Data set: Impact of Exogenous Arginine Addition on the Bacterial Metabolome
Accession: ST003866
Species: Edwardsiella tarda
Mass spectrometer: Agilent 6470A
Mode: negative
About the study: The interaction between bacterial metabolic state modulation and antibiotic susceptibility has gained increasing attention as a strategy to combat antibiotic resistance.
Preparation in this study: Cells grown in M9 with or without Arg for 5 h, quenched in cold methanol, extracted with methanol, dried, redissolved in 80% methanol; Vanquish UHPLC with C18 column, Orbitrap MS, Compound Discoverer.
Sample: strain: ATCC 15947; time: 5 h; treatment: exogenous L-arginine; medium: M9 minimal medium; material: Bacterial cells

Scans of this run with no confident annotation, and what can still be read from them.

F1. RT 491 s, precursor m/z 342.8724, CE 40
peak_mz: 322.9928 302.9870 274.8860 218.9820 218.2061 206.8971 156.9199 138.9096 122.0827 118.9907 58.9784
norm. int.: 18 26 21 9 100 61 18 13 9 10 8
Likely inorganic or metal-containing ion. This scan alone may not settle the call. The spectrum may be mixed.

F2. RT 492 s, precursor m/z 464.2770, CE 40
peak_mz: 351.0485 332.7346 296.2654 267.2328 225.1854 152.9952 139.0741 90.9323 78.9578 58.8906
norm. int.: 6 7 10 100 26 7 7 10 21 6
Tentative composition C22H43NO7P-. The spectrum may be mixed.
Peak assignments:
267.2328 C17H31O2-
225.1854 C14H25O2-
152.9952 C3H6O5P-
139.0741 C8H11O2-
78.9578 O3P-

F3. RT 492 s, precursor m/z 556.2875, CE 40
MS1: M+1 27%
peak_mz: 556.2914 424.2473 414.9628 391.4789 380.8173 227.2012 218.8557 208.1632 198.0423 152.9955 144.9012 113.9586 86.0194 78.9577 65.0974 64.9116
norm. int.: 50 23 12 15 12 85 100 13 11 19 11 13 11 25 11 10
Tentative composition C24H47NO11P-. This ion alone may not settle the call.

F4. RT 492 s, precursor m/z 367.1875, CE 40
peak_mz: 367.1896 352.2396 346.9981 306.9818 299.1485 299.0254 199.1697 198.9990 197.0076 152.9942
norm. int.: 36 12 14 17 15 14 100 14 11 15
Tentative composition C16H32O7P-. The spectrum may be mixed.
Candidates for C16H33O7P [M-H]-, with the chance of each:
(2-methoxy-3-phosphonooxypropyl) dodecanoate, CCCCCCCCCCCC(=O)OCC(COP(=O)(O)O)OC (26%)
(3-hydroxy-4-phosphonooxybutan-2-yl) dodecanoate, CCCCCCCCCCCC(=O)OC(C)C(O)COP(=O)(O)O (4%)
other (70%)
Peak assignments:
367.1896 C16H32O7P- precursor
199.1697 C12H23O2-
198.9990 C4H8O7P-
152.9942 C3H6O5P-

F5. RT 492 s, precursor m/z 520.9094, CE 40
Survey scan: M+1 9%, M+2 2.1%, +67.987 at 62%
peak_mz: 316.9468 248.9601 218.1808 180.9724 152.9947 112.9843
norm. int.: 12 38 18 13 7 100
Likely inorganic or metal-containing ion.

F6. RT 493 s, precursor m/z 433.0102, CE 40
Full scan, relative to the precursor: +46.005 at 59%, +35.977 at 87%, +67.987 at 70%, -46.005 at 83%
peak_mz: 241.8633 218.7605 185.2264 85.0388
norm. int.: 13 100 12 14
Likely inorganic or metal-containing ion.

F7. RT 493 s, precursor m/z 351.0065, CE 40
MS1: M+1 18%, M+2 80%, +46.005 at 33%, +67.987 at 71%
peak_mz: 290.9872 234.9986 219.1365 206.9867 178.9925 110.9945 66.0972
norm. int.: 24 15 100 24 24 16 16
Likely inorganic or metal-containing ion. This scan alone may not settle the call.

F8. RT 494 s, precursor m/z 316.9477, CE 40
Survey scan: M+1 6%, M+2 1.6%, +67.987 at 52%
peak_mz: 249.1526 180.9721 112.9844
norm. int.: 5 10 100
Reads as salt cluster ion (C5HO6F6Na2-).

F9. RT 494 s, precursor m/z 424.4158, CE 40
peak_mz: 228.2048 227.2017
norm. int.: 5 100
Tentative formulas, best first: C27H54NO2- 0.77. The first would be C27H55NO2 as [M-H]-. The spectrum may be mixed.

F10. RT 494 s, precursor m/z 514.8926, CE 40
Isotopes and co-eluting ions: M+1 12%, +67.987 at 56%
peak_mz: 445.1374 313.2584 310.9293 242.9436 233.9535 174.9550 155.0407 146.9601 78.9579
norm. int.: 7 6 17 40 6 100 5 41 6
Likely inorganic or metal-containing ion. This scan alone may not settle the call.

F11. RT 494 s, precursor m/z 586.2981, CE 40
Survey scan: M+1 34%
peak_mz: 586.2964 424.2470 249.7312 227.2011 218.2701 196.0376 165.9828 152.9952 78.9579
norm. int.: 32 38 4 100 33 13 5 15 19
Tentative composition C25H49NO12P-.
Candidates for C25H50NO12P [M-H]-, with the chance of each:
CCCCCCCCCCCCCC(=O)OCC(O)COP(=O)(O)OCCNCC1(O)OCC(O)C(O)C1O (in silico) (10%)
other (90%)
Peak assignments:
586.2964 C25H49NO12P- precursor
424.2470 C19H39NO7P-
227.2011 C14H27O2-
152.9952 C3H6O5P-
78.9579 O3P-

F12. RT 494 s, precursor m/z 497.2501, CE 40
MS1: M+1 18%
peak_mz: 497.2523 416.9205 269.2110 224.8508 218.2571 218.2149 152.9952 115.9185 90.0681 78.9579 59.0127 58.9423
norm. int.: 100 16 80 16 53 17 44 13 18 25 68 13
Tentative composition C22H42O10P-.
Peak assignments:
497.2523 C22H42O10P- precursor
269.2110 C16H29O3-
152.9952 C3H6O5P-
78.9579 O3P-
59.0127 C2H3O2-

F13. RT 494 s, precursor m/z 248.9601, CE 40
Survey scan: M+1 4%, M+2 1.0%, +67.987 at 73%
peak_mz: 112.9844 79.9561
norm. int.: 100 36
Likely inorganic or metal-containing ion.

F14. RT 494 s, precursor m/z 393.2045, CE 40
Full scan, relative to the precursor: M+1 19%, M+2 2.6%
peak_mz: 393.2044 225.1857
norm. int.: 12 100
C18H34O7P-; most likely C18H35O7P as [M-H]-. No structure assigned. Class: Glycerophospholipids.
Candidates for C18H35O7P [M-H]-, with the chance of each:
CCCCC=CCCCCCCCC(=O)OCC(O)COP(=O)(O)OC (in silico) (11%)
CCCCC=CCCCCCCCC(=O)OC(CO)COP(=O)(O)OC (in silico) (7%)
other (82%)
Peak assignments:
393.2044 C18H34O7P- precursor
225.1857 C14H25O2-

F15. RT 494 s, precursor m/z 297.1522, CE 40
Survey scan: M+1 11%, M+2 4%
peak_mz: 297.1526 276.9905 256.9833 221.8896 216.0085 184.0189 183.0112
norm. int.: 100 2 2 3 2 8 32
Likely metal adduct ion.

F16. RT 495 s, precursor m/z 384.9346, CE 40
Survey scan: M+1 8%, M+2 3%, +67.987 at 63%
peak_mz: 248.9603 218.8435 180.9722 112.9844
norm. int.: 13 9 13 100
Reads as salt cluster ion (C6O6F9Na2-).

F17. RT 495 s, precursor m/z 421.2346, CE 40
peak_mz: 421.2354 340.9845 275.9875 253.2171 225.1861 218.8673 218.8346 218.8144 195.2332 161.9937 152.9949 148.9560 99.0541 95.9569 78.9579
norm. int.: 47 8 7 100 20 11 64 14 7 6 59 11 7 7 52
C20H38O7P-; most likely C20H39O7P as [M-H]-. No structure assigned. Class: Glycerophospholipids. This scan alone may not settle the call. The spectrum may be mixed.
Candidates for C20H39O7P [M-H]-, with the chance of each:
CCCCCCC=CCCCCCCCC(=O)OCC(O)COP(=O)(O)OC (in silico) (16%)
CCCCCCC=CCCCCCCCC(=O)OC(CO)COP(=O)(O)OC (in silico) (3%)
other (81%)
Peak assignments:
421.2354 C20H38O7P- precursor
253.2171 C16H29O2-
225.1861 C14H25O2-
152.9949 C3H6O5P-
78.9579 O3P-

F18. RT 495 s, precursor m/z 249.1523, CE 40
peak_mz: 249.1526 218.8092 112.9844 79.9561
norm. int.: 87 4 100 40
Ion formula C12H25O3S-; adduct and structure open. The spectrum may be mixed.

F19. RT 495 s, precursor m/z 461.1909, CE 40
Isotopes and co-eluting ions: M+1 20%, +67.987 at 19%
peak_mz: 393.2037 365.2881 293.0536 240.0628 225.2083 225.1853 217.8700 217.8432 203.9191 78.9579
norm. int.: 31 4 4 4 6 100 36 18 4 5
C19H35NaO9P-; most likely C18H35O7P as [M-H+HCOONa]-. No structure assigned. This ion alone may not settle the call.
Peak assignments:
225.1853 C14H25O2-
78.9579 O3P-
